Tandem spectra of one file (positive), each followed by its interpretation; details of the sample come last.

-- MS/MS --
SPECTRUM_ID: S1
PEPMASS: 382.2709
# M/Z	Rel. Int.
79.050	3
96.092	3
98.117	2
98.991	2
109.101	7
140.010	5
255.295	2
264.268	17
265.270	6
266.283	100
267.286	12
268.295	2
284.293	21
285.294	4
Ion formula C18H41NO5P+; adduct and structure open. Retention time: 6.0 min.

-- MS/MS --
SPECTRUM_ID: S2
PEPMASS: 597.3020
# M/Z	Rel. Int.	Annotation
98.984	4	H4O4P+
107.085	3
109.101	3
121.100	3
155.009	12	C3H8O5P+
173.020	4	C3H10O6P+
245.224	3
261.036	6	C6H14O9P+
263.235	7
317.060	3
335.073	6	C9H20O11P+
337.272	100	C21H37O3+
338.276	20
339.277	3
Tentatively the lipid LPI 18:2 (C27H49O12P, [M+H]+). (p = 0.67). Retention time: 6.1 min.

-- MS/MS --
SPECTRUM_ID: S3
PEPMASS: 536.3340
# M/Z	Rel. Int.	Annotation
86.098	3
104.107	16	C5H14NO+
117.070	1
121.105	1
125.001	4
184.072	100	C5H15NO4P+
185.076	6
258.111	3
335.257	2
500.318	3
518.325	13
519.327	3
534.320	2
Tentatively the lipid LPC 18:2;O (C26H50NO8P, [M+H]+). (p = 0.93). Retention time: 5.3 min.

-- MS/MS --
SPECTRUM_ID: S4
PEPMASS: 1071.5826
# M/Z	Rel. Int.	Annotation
159.091	29	C10H11N2+
399.198	10
530.293	11
542.296	10
810.377	15
827.403	14
828.394	12
845.416	19
923.462	16
924.465	11	C46H66N7O13+
940.489	23
941.488	19	C48H65N10O10+
1054.560	11
1071.582	100	C50H79N12O14+ (precursor)
Ion formula probably C50H79N12O14+. (p = 0.64). Retention time: 4.2 min.

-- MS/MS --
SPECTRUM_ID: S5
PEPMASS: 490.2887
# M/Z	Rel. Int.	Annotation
104.109	17
105.115	4
146.982	15
184.072	20
201.170	4
243.057	3
285.242	26	C17H33O3+
295.987	3
355.274	4
431.215	100	C19H37NaO7P+ (loss of C3H9N)
432.219	19
446.939	3
487.314	4
490.286	8	C22H46NNaO7P+ (precursor)
Likely the lipid LPC 14:0 (C22H46NO7P, [M+Na]+). This scan alone may not settle the call. (p = 0.88). Retention time: 5.9 min.

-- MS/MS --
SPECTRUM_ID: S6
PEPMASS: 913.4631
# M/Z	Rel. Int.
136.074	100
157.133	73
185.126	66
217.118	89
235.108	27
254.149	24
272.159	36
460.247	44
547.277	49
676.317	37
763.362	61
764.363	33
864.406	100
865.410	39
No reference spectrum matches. No formula scored well. Low-mass fragments fit 157.133 C8H17N2O+. Retention time: 5.0 min.

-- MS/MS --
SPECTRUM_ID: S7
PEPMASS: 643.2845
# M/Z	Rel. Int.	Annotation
176.991	14	C3H7NaO5P+
195.004	8
203.050	10
265.008	34	C6H11NaO8P+
283.018	69	C6H13NaO9P+
357.055	13	C9H19NaO11P+
361.272	23	C23H37O3+
385.273	8	C25H37O3+
401.262	12
463.221	69	C23H37NaO6P+
464.223	13
481.233	28
497.198	10
643.285	100	C29H49NaO12P+ (precursor)
Tentatively the lipid LPI 20:4 (C29H49O12P, [M+Na]+). (p = 0.56). Retention time: 6.2 min.

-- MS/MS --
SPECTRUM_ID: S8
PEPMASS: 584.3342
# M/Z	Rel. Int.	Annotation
104.106	20	C5H14NO+
105.102	7
184.072	100	C5H15NO4P+
331.951	9
337.103	17	C13H22O8P+
359.040	7
365.998	10
379.036	7
409.166	7
414.737	7
421.177	8
525.249	15
566.315	19
567.325	11
Tentatively the lipid PC 22:5 (C30H50NO8P, [M+H]+). (p = 0.59). Retention time: 5.7 min.

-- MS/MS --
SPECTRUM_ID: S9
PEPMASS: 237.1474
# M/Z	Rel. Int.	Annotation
91.055	5	C7H7+
107.047	2
110.974	2
119.085	2
122.073	2
135.080	100	C9H11O+
136.083	13
137.013	1
156.030	2
176.023	1
177.128	2
181.086	10	C10H13O3+ (loss of C4H8)
182.096	3
219.069	2
Ion formula probably C14H21O3+. This ion alone may not settle the call. (p = 0.76). Retention time: 4.9 min.

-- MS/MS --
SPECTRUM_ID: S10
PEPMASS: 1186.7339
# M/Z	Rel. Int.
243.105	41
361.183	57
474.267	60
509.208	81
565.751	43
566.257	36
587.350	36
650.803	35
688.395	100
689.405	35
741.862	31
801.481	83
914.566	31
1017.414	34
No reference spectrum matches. No formula scored well. Retention time: 5.8 min.

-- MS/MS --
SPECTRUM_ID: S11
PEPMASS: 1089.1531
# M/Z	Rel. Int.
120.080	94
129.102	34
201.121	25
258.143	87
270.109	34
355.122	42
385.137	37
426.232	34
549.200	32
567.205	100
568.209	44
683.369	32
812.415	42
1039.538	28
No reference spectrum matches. No formula scored well. Low-mass fragments fit 129.102 C6H13N2O+, 120.080 C8H10N+. Often a marker: 120.080 (phenylalanine immonium); isomers are possible. Retention time: 5.8 min.

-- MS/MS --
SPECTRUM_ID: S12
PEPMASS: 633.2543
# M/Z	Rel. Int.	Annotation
229.094	7
271.137	5	C10H23O8+
285.130	7
286.130	7
291.091	8	C21H11N2+
299.136	100	C14H21NO6+•
300.144	14	C14H22NO6+
301.116	9	C16H17N2O4+
399.150	6	C16H23N4O8+
409.159	34
411.153	9	C22H23N2O6+
427.146	12	C17H23N4O9+
429.165	19	C22H25N2O7+
633.254	27	C33H37N4O9+ (precursor)
Ion formula probably C33H37N4O9+. The call may need more than this one scan. (p = 0.59). Retention time: 5.3 min.

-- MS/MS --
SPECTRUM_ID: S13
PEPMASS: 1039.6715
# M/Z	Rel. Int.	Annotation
184.072	100	C5H15NO4P+
185.077	4
186.074	2
198.086	1
502.339	1
520.339	42
521.341	12
522.345	2
542.321	7
544.340	3
548.270	1
566.323	2
568.338	2
1039.673	6	C52H101N2O14P2+ (precursor)
Ion formula probably C52H101N2O14P2+. Class: Glycerophospholipids. (p = 0.78). Retention time: 6.3 min.

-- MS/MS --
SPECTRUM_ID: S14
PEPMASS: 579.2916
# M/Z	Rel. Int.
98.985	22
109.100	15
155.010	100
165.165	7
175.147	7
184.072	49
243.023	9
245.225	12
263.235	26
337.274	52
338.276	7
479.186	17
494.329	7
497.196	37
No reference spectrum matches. No formula scored well. Low-mass fragments fit 109.100 C8H13+. Retention time: 6.1 min.

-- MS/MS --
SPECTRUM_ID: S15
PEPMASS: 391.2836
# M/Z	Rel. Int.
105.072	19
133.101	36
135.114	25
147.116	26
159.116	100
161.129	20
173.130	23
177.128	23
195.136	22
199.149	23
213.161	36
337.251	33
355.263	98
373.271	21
Ion formula C24H39O4+; adduct and structure open. This scan alone may not settle the call. Retention time: 5.0 min.

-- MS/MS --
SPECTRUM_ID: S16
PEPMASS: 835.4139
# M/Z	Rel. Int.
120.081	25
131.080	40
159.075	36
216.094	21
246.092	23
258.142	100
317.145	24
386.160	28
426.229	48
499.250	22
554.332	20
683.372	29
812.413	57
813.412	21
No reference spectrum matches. No formula scored well. Low-mass fragments fit 120.081 C8H10N+. Often a marker: 120.081 (phenylalanine immonium); isomers are possible. Retention time: 4.8 min.

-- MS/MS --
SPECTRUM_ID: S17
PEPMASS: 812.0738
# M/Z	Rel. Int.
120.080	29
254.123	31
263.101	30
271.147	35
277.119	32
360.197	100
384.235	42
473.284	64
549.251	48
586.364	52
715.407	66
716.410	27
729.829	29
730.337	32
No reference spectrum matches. No formula scored well. Low-mass fragments fit 120.080 C8H10N+. Often a marker: 120.080 (phenylalanine immonium); isomers are possible. Retention time: 4.5 min.

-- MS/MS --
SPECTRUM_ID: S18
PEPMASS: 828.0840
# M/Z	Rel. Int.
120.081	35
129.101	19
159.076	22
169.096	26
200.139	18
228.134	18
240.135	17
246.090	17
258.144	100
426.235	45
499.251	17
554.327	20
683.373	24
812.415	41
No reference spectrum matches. No formula scored well. Low-mass fragments fit 159.076 C6H11N2O3+, 120.081 C8H10N+. Often a marker: 120.081 (phenylalanine immonium); isomers are possible. Retention time: 4.8 min.

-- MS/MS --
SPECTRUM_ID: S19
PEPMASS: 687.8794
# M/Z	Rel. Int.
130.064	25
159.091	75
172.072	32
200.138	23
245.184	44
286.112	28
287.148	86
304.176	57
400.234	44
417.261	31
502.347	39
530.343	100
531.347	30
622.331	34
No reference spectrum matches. No formula scored well. Low-mass fragments fit 159.091 C10H11N2+, 130.064 C9H8N+. Often a marker: 159.091 (tryptophan immonium), 130.064 (indole methylene); isomers are possible. Retention time: 4.3 min.

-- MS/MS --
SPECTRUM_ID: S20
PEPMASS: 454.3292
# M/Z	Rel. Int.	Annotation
86.096	2
98.987	2
104.107	58	C5H14NO+
105.110	3
125.000	20	C2H6O4P+
140.065	1
143.011	1
173.008	1
181.027	1
184.072	100	C5H15NO4P+
185.076	5
240.105	1
436.312	1
454.328	31	C22H49NO6P+ (precursor)
Likely the lipid LPC O-14:0 (C22H48NO6P, [M+H]+). (p = 0.79). Retention time: 6.1 min.

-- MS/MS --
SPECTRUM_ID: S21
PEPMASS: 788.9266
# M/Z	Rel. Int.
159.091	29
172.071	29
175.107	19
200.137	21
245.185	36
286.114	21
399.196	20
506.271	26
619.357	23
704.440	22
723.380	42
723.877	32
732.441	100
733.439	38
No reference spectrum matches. No formula scored well. Low-mass fragments fit 172.071 C6H10N3O3+, 159.091 C10H11N2+. Often a marker: 159.091 (tryptophan immonium); isomers are possible. Retention time: 4.3 min.

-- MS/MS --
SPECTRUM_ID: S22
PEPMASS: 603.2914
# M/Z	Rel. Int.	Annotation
98.985	32	H4O4P+
119.084	26
133.099	22
147.116	21	C11H15+
155.009	100	C3H8O5P+
171.116	33	C13H15+
185.131	25	C14H17+
189.163	25	C14H21+
203.179	43	C15H23+
245.225	21	C18H29+
269.224	48
287.236	59	C20H31O+
288.239	20
361.273	29	C23H37O3+
Ion formula probably C29H48O11P+. (p = 0.73). Retention time: 6.1 min.

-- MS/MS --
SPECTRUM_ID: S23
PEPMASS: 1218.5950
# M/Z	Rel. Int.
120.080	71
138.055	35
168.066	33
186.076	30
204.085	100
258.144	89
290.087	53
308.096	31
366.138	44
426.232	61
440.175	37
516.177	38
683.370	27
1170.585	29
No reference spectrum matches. No formula scored well. Low-mass fragments fit 168.066 C8H10NO3+, 138.055 C7H8NO2+. Retention time: 5.1 min.

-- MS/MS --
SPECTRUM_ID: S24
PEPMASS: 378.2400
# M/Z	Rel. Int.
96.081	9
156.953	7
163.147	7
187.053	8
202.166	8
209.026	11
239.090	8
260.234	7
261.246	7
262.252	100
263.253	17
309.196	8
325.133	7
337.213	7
Ion formula C18H37NO5P+; adduct and structure open. Retention time: 5.5 min.

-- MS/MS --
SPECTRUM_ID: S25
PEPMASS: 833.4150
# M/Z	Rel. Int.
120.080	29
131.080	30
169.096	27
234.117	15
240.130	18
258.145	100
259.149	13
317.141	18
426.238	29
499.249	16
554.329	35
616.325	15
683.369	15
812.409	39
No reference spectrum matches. No formula scored well. Low-mass fragments fit 169.096 C8H13N2O2+, 120.080 C8H10N+. Often a marker: 120.080 (phenylalanine immonium); isomers are possible. Retention time: 4.5 min.

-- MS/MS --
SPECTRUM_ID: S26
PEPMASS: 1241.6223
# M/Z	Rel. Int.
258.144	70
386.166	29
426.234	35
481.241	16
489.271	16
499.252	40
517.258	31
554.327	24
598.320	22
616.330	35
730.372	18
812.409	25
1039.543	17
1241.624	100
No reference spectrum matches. No formula scored well. Retention time: 4.8 min.

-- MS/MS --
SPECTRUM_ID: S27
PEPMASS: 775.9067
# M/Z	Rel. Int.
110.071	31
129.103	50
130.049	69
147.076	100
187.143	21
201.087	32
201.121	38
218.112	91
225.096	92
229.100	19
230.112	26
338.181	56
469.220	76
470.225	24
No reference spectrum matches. No formula scored well. Low-mass fragments fit 147.076 C5H11N2O3+, 110.071 C5H8N3+. Often a marker: 110.071 (histidine immonium); isomers are possible. Retention time: 5.1 min.

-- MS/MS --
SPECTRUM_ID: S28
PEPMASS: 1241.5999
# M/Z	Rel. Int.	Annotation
155.010	10	C3H8O5P+
203.176	7
258.141	7
269.224	16	C20H29+
287.236	20	C20H31O+
288.238	5
317.060	6
335.073	15
361.272	100	C23H37O3+
362.277	21
363.282	6
567.204	7
603.297	6
622.027	6
Ion formula probably C58H99O24P2+. Class: Glycerophospholipids. (p = 0.83). Retention time: 6.2 min.

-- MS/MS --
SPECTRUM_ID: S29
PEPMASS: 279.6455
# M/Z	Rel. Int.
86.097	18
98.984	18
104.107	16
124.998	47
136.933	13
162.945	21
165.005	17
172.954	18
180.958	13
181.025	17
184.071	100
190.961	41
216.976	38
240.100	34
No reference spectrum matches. No formula scored well. Retention time: 6.2 min.

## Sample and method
Sample origin: Mus musculus
Mass spectrometer: impact
Run details: method: C18 RP-UHPLC, Bruker Maxis Impact, positive ESI; health: colorectal cancer; material: caecum tissue; extract: methanol-water (1:1)
Study: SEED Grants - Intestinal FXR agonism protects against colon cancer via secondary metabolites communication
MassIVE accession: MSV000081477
